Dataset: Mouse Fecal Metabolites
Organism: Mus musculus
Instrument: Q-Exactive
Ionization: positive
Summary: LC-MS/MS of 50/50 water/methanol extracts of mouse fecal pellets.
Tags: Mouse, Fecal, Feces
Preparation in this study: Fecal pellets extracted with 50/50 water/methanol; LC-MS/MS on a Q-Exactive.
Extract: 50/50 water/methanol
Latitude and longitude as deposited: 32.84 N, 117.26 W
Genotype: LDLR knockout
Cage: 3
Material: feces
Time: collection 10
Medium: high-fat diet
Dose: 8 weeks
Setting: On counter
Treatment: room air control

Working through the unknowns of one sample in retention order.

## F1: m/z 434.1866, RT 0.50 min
very strong (over 50%) at m/z 434.1892 [C17H32N5O4S2+ precursor].
strong (15 to 50%) at m/z 72.0810 [C4H10N+], 127.0867 [C6H11N2O+], 137.0461, 169.0972 [C8H13N2O2+], 201.0695.
medium (4 to 15%) at m/z 70.0654 [C4H8N+], 84.0808 [C5H10N+], 86.0965 [C5H12N+], 112.1121 [C7H14N+], 170.1007, 183.1132 [C9H15N2O2+], 235.0566, 240.1709 [C12H22N3O2+], 257.1969 [C12H25N4O2+], 272.1421 [C12H22N3O2S+], 306.1299 [C12H24N3O2S2+], 323.1565 [C12H27N4O2S2+], 392.1778 [C15H30N5O3S2+], 416.1776 [C17H30N5O3S2+].
weak (up to 4%) at m/z 110.0716 [C5H8N3+], 112.0396 [C5H6NO2+], 126.0552 [C6H8NO2+], 151.0886, 266.0987 [C9H20N3O2S2+], 304.1137 [C12H22N3O2S2+], 374.1690 [C15H28N5O2S2+], 417.1796.
-> Ion C17H32N5O4S2+, likely [M+H]+ of C17H31N5O4S2; structure open. Class: Carboxylic acids and derivatives. Estimated probability 0.85.

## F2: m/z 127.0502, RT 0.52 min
very strong (over 50%) at m/z 127.0503 [C5H7N2O2+ precursor].
strong (15 to 50%) at m/z 84.9597, 110.0237 [C5H4NO2+].
medium (4 to 15%) at m/z 82.0652, 84.0445 [C4H6NO+], 100.0757, 108.0114, 109.0397 [C5H5N2O+].
weak (up to 4%) at m/z 55.0547 [C4H7+], 55.9349, 56.0500 [C3H6N+], 56.9652, 69.0338 [C4H5O+], 70.0655, 71.0494 [C4H7O+], 81.0336, 81.0701, 82.0288 [C4H4NO+], 83.0491, 84.0808, 99.0441, 100.0243, 102.9702, 105.0034, 109.0285, 110.0600, 111.0273, 120.9809.
-> [M+H]+ of C5H6N2O2; a weak lead is Thymine, Cc1cnc(O)nc1O or something close to it. Class: Diazines. Estimated probability 0.65.
Chance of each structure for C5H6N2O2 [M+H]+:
  Thymine, Cc1cnc(O)nc1O, p=0.34
  something else, p=0.66

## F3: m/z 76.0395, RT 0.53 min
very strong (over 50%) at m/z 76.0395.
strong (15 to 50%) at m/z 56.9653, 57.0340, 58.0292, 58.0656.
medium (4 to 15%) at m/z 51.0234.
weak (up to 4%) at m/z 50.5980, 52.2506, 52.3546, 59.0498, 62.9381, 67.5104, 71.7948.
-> Composition C2H6NO2+; not identified further.

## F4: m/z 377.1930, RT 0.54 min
very strong (over 50%) at m/z 216.1230 [C10H18NO4+], 293.1488 [C15H21N2O4+], 341.1706 [C16H25N2O6+].
strong (15 to 50%) at m/z 70.0654 [C4H8N+], 72.0810 [C4H10N+], 112.0757 [C6H10NO+], 116.0706 [C5H10NO2+], 150.0914 [C9H12NO+], 198.1127 [C10H16NO3+], 215.1390 [C10H19N2O3+], 217.1204, 259.1283 [C11H19N2O5+], 294.1520, 295.1638 [C15H23N2O4+], 342.1740, 343.1494 [C15H23N2O7+], 359.1812 [C16H27N2O7+].
medium (4 to 15%) at m/z 84.0808 [C5H10N+], 86.0964 [C5H12N+], 180.1018 [C10H14NO2+], 196.0970 [C10H14NO3+], 199.1205, 232.1179 [C10H18NO5+], 242.1014 [C11H16NO5+], 323.1592 [C16H23N2O5+], 343.1857, 360.1841, 377.1920 [C16H29N2O8+ precursor].
-> Ion C16H29N2O8+, likely [M+H]+ of C16H28N2O8; structure open. Class: Carboxylic acids and derivatives. Estimated probability 0.87.
Chance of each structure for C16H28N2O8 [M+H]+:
  CC(C)C(NCC(=O)C(O)C(O)C(O)CO)C(=O)N1CCCC1C(=O)O (in silico), p=0.09
  CC(C)C(NCC1(O)OC(CO)C(O)C1O)C(=O)N1CCCC1C(=O)O (in silico), p=0.05
  something else, p=0.86

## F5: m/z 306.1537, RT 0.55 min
very strong (over 50%) at m/z 111.0442 [C6H7O2+], 229.0706 [C10H13O6+], 306.1540 [C13H24NO7+ precursor].
strong (15 to 50%) at m/z 183.0290, 185.0810 [C9H13O4+].
medium (4 to 15%) at m/z 60.0812 [C3H10N+], 70.0654 [C4H8N+], 72.0810 [C4H10N+], 84.0808 [C5H10N+], 86.0965 [C5H12N+], 87.0441 [C4H7O2+], 116.0706 [C5H10NO2+], 122.0713, 139.0026, 144.0477, 155.0340 [C7H7O4+], 157.0131 [C6H5O5+], 157.0495 [C7H9O4+], 164.0818, 173.1284, 185.0454, 186.0848, 201.0760 [C9H13O5+], 230.0740, 247.0814 [C10H15O7+].
weak (up to 4%) at m/z 112.0474, 113.0235, 137.0457.
-> Ion formula probably C13H24NO7+. This scan alone may not settle the call. Estimated probability 0.78.

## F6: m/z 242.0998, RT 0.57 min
very strong (over 50%) at m/z 127.0503, 242.0997 [C9H17NNaO5+ precursor].
medium (4 to 15%) at m/z 70.0654 [C4H8N+], 84.0445 [C4H6NO+], 84.0808 [C5H10N+], 86.0965 [C5H12N+], 99.0440 [C5H7O2+], 112.0370 [C3H7NNaO2+], 112.0505, 117.0547 [C5H9O3+], 153.0523 [C6H10NaO3+], 197.1287, 224.0893 [C9H15NNaO4+], 226.0687 [C8H13NNaO5+].
weak (up to 4%) at m/z 71.0494, 72.0811 [C4H10N+], 73.0286, 81.0337, 83.0603, 110.0714, 116.0707, 128.0539, 129.0661, 129.1023, 130.0863, 132.1025, 147.1125, 225.0931.
-> Composition C9H17NNaO5+; not identified further. Estimated probability 0.90.

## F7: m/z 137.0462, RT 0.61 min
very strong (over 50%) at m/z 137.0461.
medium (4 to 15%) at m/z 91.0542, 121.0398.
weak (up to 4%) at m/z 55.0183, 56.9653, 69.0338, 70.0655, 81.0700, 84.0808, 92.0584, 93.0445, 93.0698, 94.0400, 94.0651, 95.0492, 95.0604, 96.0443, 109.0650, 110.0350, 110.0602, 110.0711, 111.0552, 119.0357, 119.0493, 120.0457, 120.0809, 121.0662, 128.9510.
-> Ion formula probably C5H5N4O+. This scan alone may not settle the call.

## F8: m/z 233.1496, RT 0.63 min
very strong (over 50%) at m/z 74.0602 [C3H8NO+].
strong (15 to 50%) at m/z 86.0965 [C5H12N+], 132.1021 [C6H14NO2+], 187.1443 [C9H19N2O2+].
medium (4 to 15%) at m/z 56.0499 [C3H6N+], 101.0709 [C4H9N2O+], 215.1390 [C10H19N2O3+], 233.1494 [C10H21N2O4+ precursor].
weak (up to 4%) at m/z 58.0655, 75.0635, 84.0445, 87.0997, 133.1056, 142.1228, 169.1336, 188.1479.
-> Ion C10H21N2O4+, likely [M+H]+ of C10H20N2O4; structure open. Class: Carboxylic acids and derivatives. Estimated probability 0.99.
Chance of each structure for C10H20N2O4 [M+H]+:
  Threonylleucine, CC(C)CC(NC(=O)C(N)C(C)O)C(=O)O, p=0.30
  Thr-Ile, CCC(C)C(NC(=O)C(N)C(C)O)C(=O)O, p=0.10
  something else, p=0.60

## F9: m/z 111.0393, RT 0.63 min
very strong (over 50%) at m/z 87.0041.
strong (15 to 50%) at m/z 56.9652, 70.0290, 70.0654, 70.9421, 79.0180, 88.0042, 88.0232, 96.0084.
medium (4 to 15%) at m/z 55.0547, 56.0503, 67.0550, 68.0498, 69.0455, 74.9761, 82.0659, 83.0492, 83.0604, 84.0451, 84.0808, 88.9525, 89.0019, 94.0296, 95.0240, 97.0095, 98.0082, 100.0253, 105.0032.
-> Unknown.

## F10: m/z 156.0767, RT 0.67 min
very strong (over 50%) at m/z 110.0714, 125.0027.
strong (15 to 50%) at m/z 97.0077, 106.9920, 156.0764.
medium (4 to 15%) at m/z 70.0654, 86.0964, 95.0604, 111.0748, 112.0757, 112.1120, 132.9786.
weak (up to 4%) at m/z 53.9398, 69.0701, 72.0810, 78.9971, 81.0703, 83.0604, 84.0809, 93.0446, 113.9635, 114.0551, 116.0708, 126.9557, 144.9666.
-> Likely histidine, NC(Cc1c[nH]cn1)C(=O)O (C6H9N3O2, [M+H]+).

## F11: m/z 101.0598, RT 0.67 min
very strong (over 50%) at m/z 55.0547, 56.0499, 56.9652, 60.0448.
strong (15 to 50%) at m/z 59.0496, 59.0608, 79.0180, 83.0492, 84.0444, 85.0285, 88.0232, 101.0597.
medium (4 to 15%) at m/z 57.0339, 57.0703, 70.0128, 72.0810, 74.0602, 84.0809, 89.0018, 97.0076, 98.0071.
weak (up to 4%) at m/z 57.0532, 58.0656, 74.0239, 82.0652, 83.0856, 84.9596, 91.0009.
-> Composition C5H9O2+; not identified further. Possibly formed in the source. Some main peaks are unassigned, so the spectrum may be mixed.

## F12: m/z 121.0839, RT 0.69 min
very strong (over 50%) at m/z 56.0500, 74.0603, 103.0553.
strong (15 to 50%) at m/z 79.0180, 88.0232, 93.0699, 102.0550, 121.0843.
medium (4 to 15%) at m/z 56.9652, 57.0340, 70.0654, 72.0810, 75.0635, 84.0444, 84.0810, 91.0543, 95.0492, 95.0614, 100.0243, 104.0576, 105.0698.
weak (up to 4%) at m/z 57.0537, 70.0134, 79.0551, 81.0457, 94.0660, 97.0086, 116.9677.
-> Composition C8H10N+; not identified further. The selected precursor is its M+1 isotope peak.

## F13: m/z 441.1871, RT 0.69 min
very strong (over 50%) at m/z 116.0707 [C5H10NO2+], 357.1443 [C19H21N2O5+], 405.1657 [C20H25N2O7+].
strong (15 to 50%) at m/z 70.0654 [C4H8N+], 114.0552 [C5H8NO2+], 136.0760 [C8H10NO+], 178.0863 [C10H12NO2+], 279.1327 [C14H19N2O4+], 280.1221 [C17H16N2O2+•], 321.1443 [C16H21N2O5+], 358.1482, 406.1701, 423.1775 [C20H27N2O8+].
medium (4 to 15%) at m/z 84.0452 [C4H6NO+], 96.0453 [C5H6NO+], 107.0493 [C7H7O+], 121.0663, 126.0566, 138.0570, 147.0445 [C9H7O2+], 150.0935, 187.0755 [C12H11O2+], 214.0894, 230.1171 [C14H16NO2+], 260.0948, 262.1076 [C14H16NO4+], 281.1230, 359.1658.
-> Ion C20H29N2O9+, likely [M+H]+ of C20H28N2O9; structure open. Estimated probability 0.78.
Chance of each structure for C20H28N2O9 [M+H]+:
  O=C(CNC(Cc1ccc(O)cc1)C(=O)N1CCCC1C(=O)O)C(O)C(O)C(O)CO (in silico), p=0.09
  O=C(O)C1CCCN1C(=O)C(Cc1ccc(O)cc1)NCC1(O)OC(CO)C(O)C1O (in silico), p=0.05
  something else, p=0.86

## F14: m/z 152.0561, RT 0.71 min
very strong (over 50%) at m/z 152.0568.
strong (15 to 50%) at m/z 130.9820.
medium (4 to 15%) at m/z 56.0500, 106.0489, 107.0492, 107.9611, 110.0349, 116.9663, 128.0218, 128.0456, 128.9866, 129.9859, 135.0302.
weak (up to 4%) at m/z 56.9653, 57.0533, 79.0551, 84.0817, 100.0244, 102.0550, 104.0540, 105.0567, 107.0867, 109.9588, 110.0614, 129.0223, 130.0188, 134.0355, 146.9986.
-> Composition C5H6N5O+; not identified further.

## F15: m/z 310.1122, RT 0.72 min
very strong (over 50%) at m/z 70.0655 [C4H8N+], 84.0445 [C4H6NO+], 84.0808 [C5H10N+], 120.0809 [C8H10N+], 130.0499 [C5H8NO3+], 132.0809 [C9H10N+], 136.0759 [C8H10NO+], 165.0547 [C9H9O3+], 182.0813 [C9H12NO3+], 266.1017, 274.0960, 292.1076.
strong (15 to 50%) at m/z 85.0283 [C4H5O2+], 86.0965 [C5H12N+], 97.0283 [C5H5O2+], 121.0285 [C7H5O2+], 126.0552 [C6H8NO2+], 128.0705 [C6H10NO2+], 148.0605 [C5H10NO4+], 167.0339 [C8H7O4+], 177.1023, 178.0864 [C10H12NO2+], 213.1237, 215.1390, 225.1232, 226.0151, 226.0709 [C10H12NO5+], 274.0394.
-> Ion C11H20NO9+, likely [M+H]+ of C11H19NO9; structure open. This scan alone may not settle the call. Estimated probability 0.79.
Chance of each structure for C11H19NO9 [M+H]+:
  N-acetylneuraminate, CC(=O)NC1C(O)CC(O)(C(=O)O)OC1C(O)C(O)CO, p=0.28
  Aceneuramic acid, CC(=O)NC(C(O)CC(=O)C(=O)O)C(O)C(O)C(O)CO, p=0.19
  CC(=O)NC(C(O)C(O)CO)C1OC(O)(C(=O)O)CC1O, p=0.13
  CC(=O)NC1C(O)CC2(OC1C(O)C(O)CO)OC2(O)O, p=0.05
  CC(=O)NC1C(O)CC(O)(C(=O)O)OC(C(O)CO)C1O, p=0.04
  something else, p=0.31

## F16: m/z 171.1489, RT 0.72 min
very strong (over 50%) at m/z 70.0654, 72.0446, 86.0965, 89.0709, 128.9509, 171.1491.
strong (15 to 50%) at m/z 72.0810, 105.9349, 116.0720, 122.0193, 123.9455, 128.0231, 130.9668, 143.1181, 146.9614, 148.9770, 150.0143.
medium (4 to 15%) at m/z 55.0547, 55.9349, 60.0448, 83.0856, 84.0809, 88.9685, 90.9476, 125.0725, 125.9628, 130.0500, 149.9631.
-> Ion C9H19N2O+, likely [M+H]+ of C9H18N2O; structure open.

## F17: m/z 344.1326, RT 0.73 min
very strong (over 50%) at m/z 70.0654 [C4H8N+], 72.0810 [C4H10N+], 86.0965 [C5H12N+].
strong (15 to 50%) at m/z 112.0505, 116.0707 [C5H10NO2+], 118.0863 [C5H12NO2+], 182.0816 [C9H12NO3+], 185.1648, 231.0974, 280.1170 [C14H18NO5+], 308.1118 [C15H18NO6+], 326.1230 [C15H20NO7+].
medium (4 to 15%) at m/z 84.0453 [C4H6NO+], 84.0809 [C5H10N+], 97.0293 [C5H5O2+], 129.1038, 136.0761 [C8H10NO+], 148.0776, 165.0548 [C9H9O3+], 181.0971, 183.1153, 190.0640, 194.0838, 199.1113 [C14H15O+], 209.0953, 213.1602, 227.1065, 327.1259.
-> [M+H]+ of C15H21NO8; probably N-Fructosyl tyrosine, O=C(O)C(Cc1ccc(O)cc1)NCC1(O)OC(CO)C(O)C1O or a near isomer. Class: Carboxylic acids and derivatives. Estimated probability 0.75.
Chance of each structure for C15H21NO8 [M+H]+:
  N-Fructosyl tyrosine, O=C(O)C(Cc1ccc(O)cc1)NCC1(O)OC(CO)C(O)C1O, p=0.23
  N-(1-deoxy-fructopyranos-1-yl)-tyrosine betaine, O=C(O)C(Cc1ccc(O)cc1)NCC1(O)OCC(O)C(O)C1O, p=0.08
  O=C(O)C(Cc1ccc(O)cc1)NCC(=O)C(O)C(O)C(O)CO, p=0.04
  NC(Cc1ccc(O)cc1)C(=O)OCC1(O)OC(CO)C(O)C1O, p=0.03
  something else, p=0.62

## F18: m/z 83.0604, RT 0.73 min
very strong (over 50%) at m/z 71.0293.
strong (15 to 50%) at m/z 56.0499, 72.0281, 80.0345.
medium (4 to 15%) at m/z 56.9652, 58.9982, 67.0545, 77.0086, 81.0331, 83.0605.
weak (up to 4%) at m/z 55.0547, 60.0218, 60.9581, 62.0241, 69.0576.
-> Composition C4H7N2+; not identified further. Possibly formed in the source. Some main peaks are unassigned, so the spectrum may be mixed.

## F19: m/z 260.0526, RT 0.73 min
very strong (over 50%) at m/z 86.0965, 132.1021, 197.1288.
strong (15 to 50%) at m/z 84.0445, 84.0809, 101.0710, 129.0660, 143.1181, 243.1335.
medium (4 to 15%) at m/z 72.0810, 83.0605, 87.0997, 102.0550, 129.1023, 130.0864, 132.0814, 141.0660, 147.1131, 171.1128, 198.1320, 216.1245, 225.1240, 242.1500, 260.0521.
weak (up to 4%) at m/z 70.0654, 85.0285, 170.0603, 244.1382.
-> Small ions: 102.0550 C4H8NO2+, 101.0710 C4H9N2O+, 84.0445 C4H6NO+. Possible markers: 84.0445 (glutamate or glutamine fragment).
